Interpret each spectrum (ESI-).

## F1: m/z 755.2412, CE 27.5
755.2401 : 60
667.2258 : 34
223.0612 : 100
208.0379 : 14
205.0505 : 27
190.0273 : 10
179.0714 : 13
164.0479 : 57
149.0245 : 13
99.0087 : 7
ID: C34H43O19-; most likely C34H44O19 as [M-H]-. No structure assigned. Likely class: Cinnamic acids and derivatives. Confidence 0.84.
Peak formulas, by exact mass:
755.2401 = precursor
667.2258 = C31H39O16- (C3H4O3 lost)
223.0612 = C11H11O5-
208.0379 = C10H8O5-•
205.0505 = C11H9O4-
179.0714 = C10H11O3-
164.0479 = C9H8O3-•
149.0245 = C8H5O3-
99.0087 = C4H3O3-

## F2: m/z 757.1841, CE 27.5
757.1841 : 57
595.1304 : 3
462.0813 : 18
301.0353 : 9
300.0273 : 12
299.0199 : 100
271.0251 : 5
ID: [M-H]- of C32H38O21; a weak lead is O=c1c(OC2OC(CO)C(O)C(O)C2OC2OCC(O)C(O)C2O)c(-c2ccc(O)c(O)c2)oc2cc(OC3OC(CO)C(O)C(O)C3O)cc(O)c12 or something close to it. Confidence 0.51.
Peak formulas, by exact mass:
757.1841 = precursor
462.0813 = C21H18O12-•
301.0353 = C15H9O7-
300.0273 = C15H8O7-•

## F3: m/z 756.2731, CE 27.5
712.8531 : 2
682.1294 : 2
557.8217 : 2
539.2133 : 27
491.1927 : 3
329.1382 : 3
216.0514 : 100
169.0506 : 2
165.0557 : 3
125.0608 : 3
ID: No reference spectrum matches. Ranked ion formulas (unconfirmed): C34H46NO18-, score 0.71. Under C34H46NO18-: fragment formulas: 539.2133 C26H35O12-, 216.0514 C8H10NO6-.

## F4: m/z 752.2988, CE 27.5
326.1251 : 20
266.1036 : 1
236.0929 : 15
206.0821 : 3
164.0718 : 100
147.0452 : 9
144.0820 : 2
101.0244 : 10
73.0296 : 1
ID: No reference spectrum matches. Ranked ion formulas (unconfirmed): C32H50NO19-, score 0.84; C43H47NO9P-, score 0.14. Under C32H50NO19-: fragments: 326.1251 C15H20NO7-, 236.0929 C12H14NO4-, 164.0718 C9H10NO2-, 147.0452 C9H7O2-, 101.0244 C4H5O3-.

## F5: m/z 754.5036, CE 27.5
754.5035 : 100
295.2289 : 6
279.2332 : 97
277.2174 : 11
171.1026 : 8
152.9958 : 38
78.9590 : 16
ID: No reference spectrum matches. Ranked ion formulas (unconfirmed): C41H73NO9P-, score 0.89. Top candidate: [M-H]- of C41H74NO9P. Under C41H73NO9P-: assigned ions: 295.2289 C18H31O3-, 279.2332 C18H31O2-, 277.2174 C18H29O2-, 171.1026 C9H15O3-, 152.9958 C3H6O5P-, 78.9590 O3P-.

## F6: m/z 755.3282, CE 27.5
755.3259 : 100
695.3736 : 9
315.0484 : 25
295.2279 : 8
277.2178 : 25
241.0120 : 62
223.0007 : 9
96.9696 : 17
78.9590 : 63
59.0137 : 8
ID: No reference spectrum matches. Formula: undetermined. Small ions: 59.0137 C2H3O2-.

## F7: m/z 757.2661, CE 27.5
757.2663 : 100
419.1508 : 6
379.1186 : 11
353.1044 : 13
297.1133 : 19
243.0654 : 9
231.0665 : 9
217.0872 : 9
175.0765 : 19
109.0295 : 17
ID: Ion formula probably C45H41O11-. Confidence 0.58.
Peak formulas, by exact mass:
757.2663 = precursor
419.1508 = C25H23O6-
379.1186 = C22H19O6-
353.1044 = C20H17O6-
297.1133 = C18H17O4-
231.0665 = C13H11O4-
217.0872 = C13H13O3-
175.0765 = C11H11O2-
109.0295 = C6H5O2-
Possible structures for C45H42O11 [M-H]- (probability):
Kuwanon W, CC(C)=CCc1c(-c2ccc(O)cc2O)oc2c(C3C=C(C)CC(c4ccc(O)cc4O)C3C(=O)c3ccc4c(c3O)C=CC(C)(C)O4)c(O)cc(O)c2c1=O, p=0.38
something else, p=0.62

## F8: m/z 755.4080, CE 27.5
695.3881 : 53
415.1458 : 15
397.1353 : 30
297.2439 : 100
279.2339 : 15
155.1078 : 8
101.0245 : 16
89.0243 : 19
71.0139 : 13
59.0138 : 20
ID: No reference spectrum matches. Ranked ion formulas (unconfirmed): C36H59N4O13-, score 0.12. Mass differences fit C2H4O2 to 695.3881. Small ions: 155.1078 C9H15O2-, 101.0245 C4H5O3-, 89.0243 C3H5O3-, 71.0139 C3H3O2-, 59.0138 C2H3O2-.

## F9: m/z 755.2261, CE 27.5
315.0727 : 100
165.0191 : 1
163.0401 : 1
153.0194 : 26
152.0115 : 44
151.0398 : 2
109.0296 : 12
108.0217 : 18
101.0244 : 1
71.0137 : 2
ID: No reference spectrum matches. Ranked ion formulas (unconfirmed): C30H43O22-, score 0.88. Top candidate: [M-H]- of C30H44O22. Under C30H43O22-: main product ions: 315.0727 C13H15O9-, 153.0194 C7H5O4-, 109.0296 C6H5O2-.

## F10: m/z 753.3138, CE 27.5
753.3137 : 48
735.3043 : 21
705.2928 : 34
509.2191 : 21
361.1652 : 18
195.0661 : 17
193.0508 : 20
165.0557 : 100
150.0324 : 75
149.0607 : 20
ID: [M-H]- of C40H50O14; a weak lead is COc1cc(C(O)C(CO)Oc2ccc(CC(CO)C(CO)Cc3ccc(OC(CO)C(O)c4ccc(O)c(OC)c4)c(OC)c3)cc2OC)ccc1O or something close to it. Confidence 0.50.
Peak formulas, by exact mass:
753.3137 = precursor
735.3043 = C40H47O13- (H2O lost)
705.2928 = C39H45O12- (CH4O2 lost)
509.2191 = C29H33O8-
361.1652 = C20H25O6-
195.0661 = C10H11O4-
193.0508 = C10H9O4-
165.0557 = C9H9O3-
150.0324 = C8H6O3-•
149.0607 = C9H9O2-
Possible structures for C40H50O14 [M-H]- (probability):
COc1cc(C(O)C(CO)Oc2ccc(CC(CO)C(CO)Cc3ccc(OC(CO)C(O)c4ccc(O)c(OC)c4)c(OC)c3)cc2OC)ccc1O, p=0.29
COc1cc(CC(CO)C(CO)Cc2ccc(OC(CO)C(O)c3ccc(OC(CO)C(O)c4ccc(O)c(OC)c4)c(OC)c3)c(OC)c2)ccc1O (in silico), p=0.05
something else, p=0.66

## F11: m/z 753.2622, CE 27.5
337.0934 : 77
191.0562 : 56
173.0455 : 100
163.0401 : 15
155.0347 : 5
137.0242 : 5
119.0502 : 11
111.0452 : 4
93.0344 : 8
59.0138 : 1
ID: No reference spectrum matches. Ranked ion formulas (unconfirmed): C35H45O18-, score 0.79. Top candidate: [M-H]- of C35H46O18. Under C35H45O18-: fragments: 337.0934 C16H17O8-, 191.0562 C7H11O6-, 173.0455 C7H9O5-, 163.0401 C9H7O3-, 155.0347 C7H7O4-, 137.0242 C7H5O3-, 119.0502 C8H7O-, 93.0344 C6H5O-.

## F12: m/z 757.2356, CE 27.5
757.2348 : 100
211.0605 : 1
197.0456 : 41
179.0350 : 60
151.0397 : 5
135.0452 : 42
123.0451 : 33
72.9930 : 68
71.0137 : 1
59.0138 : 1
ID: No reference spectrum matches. Ranked ion formulas (unconfirmed): C37H41O17-, score 0.83. Top candidate: [M-H]- of C37H42O17. Under C37H41O17-: main product ions: 197.0456 C9H9O5-, 179.0350 C9H7O4-, 151.0397 C8H7O3-, 135.0452 C8H7O2-, 123.0451 C7H7O2-, 72.9930 C2HO3-.

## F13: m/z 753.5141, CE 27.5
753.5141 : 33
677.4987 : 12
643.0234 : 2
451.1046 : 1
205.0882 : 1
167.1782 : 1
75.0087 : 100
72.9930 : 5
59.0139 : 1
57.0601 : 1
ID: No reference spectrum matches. Ranked ion formulas (unconfirmed): C42H73O11-, score 0.45. Small ions: 75.0087 C2H3O3-, 72.9930 C2HO3-.

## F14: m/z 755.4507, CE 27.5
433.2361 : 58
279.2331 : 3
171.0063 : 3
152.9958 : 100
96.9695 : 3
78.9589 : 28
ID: Ion formula probably C40H68O11P-. Likely class: Glycerophospholipids. Confidence 0.84.
Peak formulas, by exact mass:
433.2361 = C21H38O7P-
152.9958 = C3H6O5P-
78.9589 = O3P-

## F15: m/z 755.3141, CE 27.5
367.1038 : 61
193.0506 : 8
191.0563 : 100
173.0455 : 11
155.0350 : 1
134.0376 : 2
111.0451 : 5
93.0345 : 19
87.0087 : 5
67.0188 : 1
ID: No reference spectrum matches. Ranked ion formulas (unconfirmed): C36H51O17-, score 0.88. Top candidate: [M-H]- of C36H52O17. Under C36H51O17-: main product ions: 367.1038 C17H19O9-, 193.0506 C10H9O4-, 191.0563 C7H11O6-, 173.0455 C7H9O5-, 111.0451 C6H7O2-, 93.0345 C6H5O-, 87.0087 C3H3O3-.

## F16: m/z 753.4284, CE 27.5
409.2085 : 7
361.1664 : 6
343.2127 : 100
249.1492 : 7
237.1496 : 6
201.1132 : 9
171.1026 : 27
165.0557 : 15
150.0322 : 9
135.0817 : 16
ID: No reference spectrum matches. Ranked ion formulas (unconfirmed): C36H65O16-, score 0.83. Under C36H65O16-: fragments: 409.2085 C18H33O10-, 361.1664 C20H25O6-, 343.2127 C18H31O6-, 249.1492 C15H21O3-, 237.1496 C14H21O3-, 201.1132 C10H17O4-, 171.1026 C9H15O3-, 165.0557 C9H9O3-, 135.0817 C9H11O-.

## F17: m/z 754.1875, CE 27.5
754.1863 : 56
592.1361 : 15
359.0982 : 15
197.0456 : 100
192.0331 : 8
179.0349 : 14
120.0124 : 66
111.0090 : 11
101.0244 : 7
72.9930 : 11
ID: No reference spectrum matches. Formula: undetermined. Mass differences fit C6H10O5 to 592.1361. Small ions: 111.0090 C5H3O3-, 101.0244 C4H5O3-, 72.9930 C2HO3-.

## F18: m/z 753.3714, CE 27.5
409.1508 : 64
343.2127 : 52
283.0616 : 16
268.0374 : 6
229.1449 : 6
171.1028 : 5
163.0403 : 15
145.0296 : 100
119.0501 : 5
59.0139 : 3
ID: Ion formula probably C38H57O15-. Confidence 0.73.
Peak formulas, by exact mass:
409.1508 = C20H25O9-
343.2127 = C18H31O6-
283.0616 = C16H11O5-
229.1449 = C12H21O4-
171.1028 = C9H15O3-
163.0403 = C9H7O3-
145.0296 = C9H5O2-
119.0501 = C8H7O-

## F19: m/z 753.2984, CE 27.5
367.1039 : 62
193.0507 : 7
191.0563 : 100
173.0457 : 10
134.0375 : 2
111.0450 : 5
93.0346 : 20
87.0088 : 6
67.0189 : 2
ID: Ion formula probably C36H49O17-. Confidence 0.57.
Peak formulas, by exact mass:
367.1039 = C17H19O9-
193.0507 = C10H9O4-
191.0563 = C7H11O6-
173.0457 = C7H9O5-
111.0450 = C6H7O2-
93.0346 = C6H5O-
87.0088 = C3H3O3-

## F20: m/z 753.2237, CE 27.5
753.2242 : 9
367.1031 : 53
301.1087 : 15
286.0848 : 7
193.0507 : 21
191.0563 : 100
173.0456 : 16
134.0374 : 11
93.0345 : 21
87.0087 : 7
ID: Ion formula probably C34H41O19-. Confidence 0.58.
Peak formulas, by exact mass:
753.2242 = precursor
367.1031 = C17H19O9-
301.1087 = C17H17O5-
193.0507 = C10H9O4-
191.0563 = C7H11O6-
173.0456 = C7H9O5-
134.0374 = C8H6O2-•
93.0345 = C6H5O-
87.0087 = C3H3O3-

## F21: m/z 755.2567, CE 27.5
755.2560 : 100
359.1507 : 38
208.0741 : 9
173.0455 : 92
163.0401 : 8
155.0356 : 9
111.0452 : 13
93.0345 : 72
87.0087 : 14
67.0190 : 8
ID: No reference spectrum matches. Ranked ion formulas (unconfirmed): C38H43O16-, score 0.70. Top candidate: [M-H]- of C38H44O16. Under C38H43O16-: peaks explained: 359.1507 C20H23O6-, 173.0455 C7H9O5-, 163.0401 C9H7O3-, 155.0356 C7H7O4-, 111.0452 C6H7O2-, 93.0345 C6H5O-, 87.0087 C3H3O3-, 67.0190 C4H3O-.

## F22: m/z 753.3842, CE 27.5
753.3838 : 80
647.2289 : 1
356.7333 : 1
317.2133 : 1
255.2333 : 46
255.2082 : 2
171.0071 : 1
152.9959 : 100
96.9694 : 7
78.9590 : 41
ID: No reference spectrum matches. Ranked ion formulas (unconfirmed): C35H62O15P-, score 0.65. Top candidate: [M-H]- of C35H63O15P. Under C35H62O15P-: assigned ions: 255.2333 C16H31O2-, 152.9959 C3H6O5P-, 96.9694 H2O4P-, 78.9590 O3P-.

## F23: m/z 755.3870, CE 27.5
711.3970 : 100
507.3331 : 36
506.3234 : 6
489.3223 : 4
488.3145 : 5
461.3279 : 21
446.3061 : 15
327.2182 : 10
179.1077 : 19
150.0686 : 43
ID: C38H59O15-; most likely C38H60O15 as [M-H]-. No structure assigned. Confidence 0.72.
Peak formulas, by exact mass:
711.3970 = C37H59O13- (CO2 lost)
507.3331 = C29H47O7-
461.3279 = C28H45O5-
327.2182 = C18H31O5-
179.1077 = C11H15O2-
150.0686 = C9H10O2-•

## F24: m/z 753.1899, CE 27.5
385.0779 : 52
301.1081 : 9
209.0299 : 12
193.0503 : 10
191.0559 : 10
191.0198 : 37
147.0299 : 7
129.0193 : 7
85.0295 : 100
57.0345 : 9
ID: Ion formula probably C33H37O20-. Confidence 0.51.
Peak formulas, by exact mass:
385.0779 = C16H17O11-
301.1081 = C17H17O5-
209.0299 = C6H9O8-
193.0503 = C10H9O4-
191.0559 = C7H11O6-
191.0198 = C6H7O7-
147.0299 = C5H7O5-
129.0193 = C5H5O4-
85.0295 = C4H5O2-
57.0345 = C3H5O-

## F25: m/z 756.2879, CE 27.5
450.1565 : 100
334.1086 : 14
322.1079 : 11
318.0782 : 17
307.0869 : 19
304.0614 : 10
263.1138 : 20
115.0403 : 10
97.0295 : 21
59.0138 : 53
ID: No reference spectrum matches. Ranked ion formulas (unconfirmed): C38H46NO15-, score 0.52. Top candidate: [M-H]- of C38H47NO15. Under C38H46NO15-: peaks explained: 450.1565 C25H24NO7-, 334.1086 C20H16NO4-, 322.1079 C19H16NO4-, 318.0782 C19H12NO4-, 304.0614 C18H10NO4-, 263.1138 C11H19O7-, 115.0403 C5H7O3-, 97.0295 C5H5O2-, 59.0138 C2H3O2-.

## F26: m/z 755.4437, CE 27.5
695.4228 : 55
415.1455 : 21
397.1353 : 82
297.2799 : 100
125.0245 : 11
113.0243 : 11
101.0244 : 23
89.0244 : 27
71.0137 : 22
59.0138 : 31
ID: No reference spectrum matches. Formula: undetermined. Mass differences fit C2H4O2 to 695.4228. Small ions: 125.0245 C6H5O3-, 113.0243 C5H5O3-, 101.0244 C4H5O3-, 89.0244 C3H5O3-, 71.0137 C3H3O2-, 59.0138 C2H3O2-.

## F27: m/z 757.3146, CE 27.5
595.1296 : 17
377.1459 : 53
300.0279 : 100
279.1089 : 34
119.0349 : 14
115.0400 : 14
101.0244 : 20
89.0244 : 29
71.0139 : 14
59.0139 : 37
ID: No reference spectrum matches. Ranked ion formulas (unconfirmed): C32H53O20-, score 0.87. Under C32H53O20-: main product ions: 377.1459 C16H25O10-, 279.1089 C11H19O8-, 119.0349 C4H7O4-, 115.0400 C5H7O3-, 101.0244 C4H5O3-, 89.0244 C3H5O3-, 71.0139 C3H3O2-, 59.0139 C2H3O2-.

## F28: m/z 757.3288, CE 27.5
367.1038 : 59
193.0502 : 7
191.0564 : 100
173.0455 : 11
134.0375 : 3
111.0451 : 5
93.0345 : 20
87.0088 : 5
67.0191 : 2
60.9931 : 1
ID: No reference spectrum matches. Ranked ion formulas (unconfirmed): C36H53O17-, score 0.89. Top candidate: [M-H]- of C36H54O17. Under C36H53O17-: main product ions: 367.1038 C17H19O9-, 193.0502 C10H9O4-, 191.0564 C7H11O6-, 173.0455 C7H9O5-, 111.0451 C6H7O2-, 93.0345 C6H5O-, 87.0088 C3H3O3-.

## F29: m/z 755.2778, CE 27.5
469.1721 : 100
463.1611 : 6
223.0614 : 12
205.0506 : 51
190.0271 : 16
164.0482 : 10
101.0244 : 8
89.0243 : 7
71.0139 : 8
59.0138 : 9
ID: Ion formula probably C35H47O18-. Confidence 0.84.
Peak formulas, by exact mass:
469.1721 = C22H29O11-
463.1611 = C23H27O10-
223.0614 = C11H11O5-
205.0506 = C11H9O4-
190.0271 = C10H6O4-•
101.0244 = C4H5O3-
89.0243 = C3H5O3-
71.0139 = C3H3O2-
59.0138 = C2H3O2-

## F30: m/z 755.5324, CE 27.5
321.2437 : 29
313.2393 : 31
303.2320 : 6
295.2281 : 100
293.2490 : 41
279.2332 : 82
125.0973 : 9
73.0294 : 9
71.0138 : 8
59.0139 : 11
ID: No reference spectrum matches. Ranked ion formulas (unconfirmed): C42H75O11-, score 0.82; C41H76N2O8P-, score 0.14. Under C42H75O11-: fragment formulas: 321.2437 C20H33O3-, 313.2393 C18H33O4-, 303.2320 C20H31O2-, 295.2281 C18H31O3-, 293.2490 C19H33O2-, 279.2332 C18H31O2-, 125.0973 C8H13O-, 73.0294 C3H5O2-, 71.0138 C3H3O2-, 59.0139 C2H3O2-.

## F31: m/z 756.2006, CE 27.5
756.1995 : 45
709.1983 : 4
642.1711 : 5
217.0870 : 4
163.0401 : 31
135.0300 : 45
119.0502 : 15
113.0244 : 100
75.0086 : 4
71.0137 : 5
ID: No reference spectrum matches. Formula: undetermined. Small ions: 113.0244 C5H5O3-, 71.0137 C3H3O2-.

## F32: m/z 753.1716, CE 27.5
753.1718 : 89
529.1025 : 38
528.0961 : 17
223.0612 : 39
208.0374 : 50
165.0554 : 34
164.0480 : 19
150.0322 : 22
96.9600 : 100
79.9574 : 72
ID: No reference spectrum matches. Formula: undetermined.

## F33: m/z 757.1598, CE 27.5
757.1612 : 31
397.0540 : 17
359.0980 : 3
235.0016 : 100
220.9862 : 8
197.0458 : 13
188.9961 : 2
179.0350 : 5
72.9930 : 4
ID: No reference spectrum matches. Ranked ion formulas (unconfirmed): C28H38O22P-, score 0.55. Top candidate: [M-H]- of C28H39O22P. Under C28H38O22P-: fragment formulas: 397.0540 C13H18O12P-, 235.0016 C7H8O7P-, 220.9862 C6H6O7P-, 197.0458 C9H9O5-, 179.0350 C9H7O4-, 72.9930 C2HO3-.

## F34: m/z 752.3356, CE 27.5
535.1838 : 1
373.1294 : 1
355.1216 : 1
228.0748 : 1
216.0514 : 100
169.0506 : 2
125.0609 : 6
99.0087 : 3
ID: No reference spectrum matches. Formula: undetermined. Small ions: 125.0609 C7H9O2-.

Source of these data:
Source given for the study: Coptis chinensis
Acquired on: Q Exactive
Title: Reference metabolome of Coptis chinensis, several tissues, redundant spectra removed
